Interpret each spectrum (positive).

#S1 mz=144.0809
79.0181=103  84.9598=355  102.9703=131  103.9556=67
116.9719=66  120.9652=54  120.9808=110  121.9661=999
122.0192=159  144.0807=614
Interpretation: Best ion formula, uncertain: C10H10N+. The call may need more than this one scan. Much of the strong signal is not assigned to this ion. RT 9.3 min.

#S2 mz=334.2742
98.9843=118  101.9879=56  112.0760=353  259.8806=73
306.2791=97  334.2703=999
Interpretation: Neutral losses: CO to 306.2791. Low-mass fragments fit 112.0760 C6H10NO+. Formula: undetermined. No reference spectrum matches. RT 9.4 min.

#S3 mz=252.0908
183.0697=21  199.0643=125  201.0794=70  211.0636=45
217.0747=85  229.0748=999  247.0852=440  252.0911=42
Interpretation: Reads as metal adduct ion. RT 9.4 min.

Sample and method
Listed for the study as a whole: Penicillium, Ampelomyces
Instrument: Q Exactive
Material: fungal mycelium culture extract
Method: Q Exactive, Scherzo column
Time: 1 week
Dataset: Fungal symbiont annotation validation
